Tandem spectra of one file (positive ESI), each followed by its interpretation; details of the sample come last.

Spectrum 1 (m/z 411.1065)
145.0283 4 C9H5O2+
161.0233 2
173.0232 13
175.0388 2
177.0550 2
187.0389 10 C11H7O3+
191.0337 20 C10H7O4+
205.0494 100 C11H9O4+
206.0573 49 C11H10O4+•
207.0650 16 C11H11O4+
219.0650 10 C12H11O4+
263.0699 3
273.0551 2
291.0648 8 C18H11O4+
301.0496 2
319.0598 8 C19H11O5+
347.0551 4 C20H11O6+
351.0868 5 C20H15O6+
379.0805 8 C21H15O7+
397.0912 4 C21H17O8+
411.1033 4 C22H19O8+ precursor
What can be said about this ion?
Tentative composition C22H19O8+. Estimated probability 0.52. tR 311 s.

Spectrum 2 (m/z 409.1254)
143.0466 9 C8H8NaO+
163.0370 2
174.0652 9
202.0598 65 C10H11NaO3+•
203.0677 12 C10H12NaO3+
229.0471 7 C11H10NaO4+
230.0547 28 C11H11NaO4+•
258.0868 3
333.1113 2
337.1416 13 C19H22NaO4+
349.1048 8 C19H18NaO5+
365.1357 5 C20H22NaO5+
377.1007 6 C20H18NaO6+
381.1304 100 C20H22NaO6+
409.1255 88 C21H22NaO7+ precursor
Identity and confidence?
Likely formula C21H22O7 ([M+Na]+, ion C21H22NaO7+). Estimated probability 0.86. tR 300 s.

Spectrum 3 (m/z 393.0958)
77.0800 2
149.0241 2 C8H5O3+
150.0275 4
150.9916 2
151.0284 4
264.0940 3
301.0488 5
305.0813 11 C19H13O4+
333.0750 16 C20H13O5+
361.0706 16
393.0963 100 C20H18NaO7+ precursor
Best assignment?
Tentative composition C20H18NaO7+. This ion alone may not settle the call. Estimated probability 0.56. tR 298 s.

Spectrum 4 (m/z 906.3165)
147.0440 6 C9H7O2+
175.0388 18 C10H7O3+
193.0495 15 C10H9O4+
207.0651 100 C11H11O4+
363.0860 3
Which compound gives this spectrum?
Tentative composition C46H52NO18+. This ion alone may not settle the call. Estimated probability 0.79. tR 307 s.

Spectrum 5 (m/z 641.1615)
119.9232 3
157.0958 3
198.0287 6
199.0365 100 C10H8NaO3+
202.0599 6
227.0315 26 C11H8NaO4+
228.0393 27 C11H9NaO4+•
229.0465 46 C11H10NaO4+
230.0550 10
231.0628 77 C11H12NaO4+
357.8317 3
388.2729 4
404.0851 17
433.0878 5
435.1051 13 C22H20NaO8+
436.1132 8
609.1349 5
What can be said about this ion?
Tentative composition C33H30NaO12+. This ion alone may not settle the call. Estimated probability 0.69. tR 305 s.

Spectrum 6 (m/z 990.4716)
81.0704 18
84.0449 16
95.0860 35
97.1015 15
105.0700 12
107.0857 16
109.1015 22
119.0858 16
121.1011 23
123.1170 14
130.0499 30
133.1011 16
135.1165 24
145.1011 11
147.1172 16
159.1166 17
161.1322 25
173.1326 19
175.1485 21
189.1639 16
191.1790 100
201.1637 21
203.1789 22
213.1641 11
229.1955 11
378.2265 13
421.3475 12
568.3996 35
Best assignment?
By mass alone: 173.1326 C13H17+, 161.1322 C12H17+, 159.1166 C12H15+, 147.1172 C11H15+, 145.1011 C11H13+, 135.1165 C10H15+, 133.1011 C10H13+, 130.0499 C5H8NO3+, 123.1170 C9H15+, 121.1011 C9H13+, 119.0858 C9H11+, 109.1015 C8H13+, 107.0857 C8H11+, 105.0700 C8H9+, 97.1015 C7H13+, 95.0860 C7H11+, 84.0449 C4H6NO+, 81.0704 C6H9+. tR 314 s.

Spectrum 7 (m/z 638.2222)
147.0445 13 C9H7O2+
149.0598 11 C9H9O2+
163.0748 5 C10H11O2+
165.0552 5 C9H9O3+
175.0386 26 C10H7O3+
177.0543 23 C10H9O3+
179.0701 24 C10H11O3+
191.0700 38 C11H11O3+
193.0494 27 C10H9O4+
207.0651 65 C11H11O4+
209.0814 12 C11H13O4+
219.0651 12 C12H11O4+
248.8310 3
249.0909 3
261.0914 4
277.0864 11 C18H13O3+
289.0862 9 C19H13O3+
305.0804 24 C19H13O4+
309.1132 4
319.0955 6
333.0750 12 C20H13O5+
337.1061 29
347.0906 14 C21H15O5+
355.1175 4 C20H19O6+
365.1017 100 C21H17O6+
379.1161 9
383.1121 4
397.1280 28 C22H21O7+
Identity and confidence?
Likely formula C33H32O12 ([M+NH4]+, ion C33H36NO12+). Estimated probability 0.88. tR 312 s.

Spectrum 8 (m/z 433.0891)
104.8760 2
227.0312 36 C11H8NaO4+
228.0390 100 C11H9NaO4+•
229.0468 51 C11H10NaO4+
350.9784 2
433.0891 5 C22H18NaO8+ precursor
Identity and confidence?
Tentative composition C22H18NaO8+. Estimated probability 0.89. tR 313 s.

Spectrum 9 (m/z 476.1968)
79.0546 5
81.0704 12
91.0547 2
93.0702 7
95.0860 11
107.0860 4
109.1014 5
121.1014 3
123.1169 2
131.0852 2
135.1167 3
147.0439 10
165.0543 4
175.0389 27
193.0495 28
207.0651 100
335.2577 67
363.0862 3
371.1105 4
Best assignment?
By mass alone: 95.0860 C7H11+, 93.0702 C7H9+, 81.0704 C6H9+. tR 308 s.

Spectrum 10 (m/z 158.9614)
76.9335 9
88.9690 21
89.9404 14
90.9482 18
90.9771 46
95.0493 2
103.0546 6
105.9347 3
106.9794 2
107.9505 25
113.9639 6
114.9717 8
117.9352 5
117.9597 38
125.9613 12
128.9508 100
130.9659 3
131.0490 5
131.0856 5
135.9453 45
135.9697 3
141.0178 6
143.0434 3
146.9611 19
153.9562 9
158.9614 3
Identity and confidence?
Likely inorganic or metal-containing ion. Estimated probability 0.80. tR 298 s.

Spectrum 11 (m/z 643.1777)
199.0364 31 C10H8NaO3+
200.0442 3
203.0676 11 C10H12NaO3+
213.0519 6 C11H10NaO3+
229.0469 25 C11H10NaO4+
231.0625 100 C11H12NaO4+
232.0701 2
437.1201 7 C22H22NaO8+
Best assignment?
Likely formula C33H32O12 ([M+Na]+, ion C33H32NaO12+). Estimated probability 0.80. tR 317 s.

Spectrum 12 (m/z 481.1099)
215.0318 10 C10H8NaO4+
216.0395 4
228.0393 3
229.0467 2 C11H10NaO4+
231.0629 4 C11H12NaO4+
232.0705 2
236.2242 2
237.8167 2
243.0264 13 C11H8NaO5+
244.0348 3
245.0421 14 C11H10NaO5+
247.0577 28 C11H12NaO5+
248.0673 2
275.0520 25 C12H12NaO6+
276.0610 10 C12H13NaO6+•
277.0670 2
307.1248 2
421.0881 4
423.1044 2 C21H20NaO8+
425.1206 9 C21H22NaO8+
437.1212 15 C22H22NaO8+
449.0841 37 C22H18NaO9+
453.1152 5 C22H22NaO9+
481.1096 100 C23H22NaO10+ precursor
Best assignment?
Likely formula C23H22O10 ([M+Na]+, ion C23H22NaO10+). Estimated probability 0.87. tR 311 s.

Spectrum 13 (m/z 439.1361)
143.0466 7 C8H8NaO+
202.0598 47 C10H11NaO3+•
335.1249 7 C19H20NaO4+
347.0887 6 C19H16NaO5+
367.1512 45 C20H24NaO5+
379.1147 44 C20H20NaO6+
395.1469 2
411.1410 100 C21H24NaO7+
439.1358 15 C22H24NaO8+ precursor
Identity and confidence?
Likely formula C22H24O8 ([M+Na]+, ion C22H24NaO8+). Estimated probability 0.81. tR 299 s.

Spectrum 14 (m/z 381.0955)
190.0779 2
191.0854 7 C15H11+
193.1012 3
219.0803 18 C16H11O+
221.0959 7 C16H13O+
231.0809 2
235.0751 2
247.0751 27 C17H11O2+
249.0911 4 C17H13O2+
275.0698 62 C18H11O3+
277.0854 8 C18H13O3+
279.1013 2
287.0693 3
293.0813 3
303.0648 100 C19H11O4+
307.0957 22 C19H15O4+
309.1107 3
321.0753 4 C19H13O5+
331.0596 58 C20H11O5+
335.0909 27 C20H15O5+
353.1013 5 C20H17O6+
363.0859 73 C21H15O6+
381.0971 7 C21H17O7+ precursor
Annotation?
Tentative composition C21H17O7+. Estimated probability 0.66. tR 306 s.

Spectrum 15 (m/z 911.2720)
229.0466 3
261.0729 4
379.1514 7 C21H24NaO5+
391.1148 8 C21H20NaO6+
423.1409 13 C22H24NaO7+
435.1046 14 C22H20NaO8+
467.1309 100 C23H24NaO9+
Identity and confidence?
Tentative composition C46H48NaO18+. Estimated probability 0.81. tR 307 s.

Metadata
Source: Stachytarpheta cayennensis
MS platform: Q Exactive
Preparation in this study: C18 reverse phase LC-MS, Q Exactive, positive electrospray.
Latitude and longitude as deposited: 21.62 N, 158.02 W
Extract: methanol-water (4:1)
Material: plant
Method: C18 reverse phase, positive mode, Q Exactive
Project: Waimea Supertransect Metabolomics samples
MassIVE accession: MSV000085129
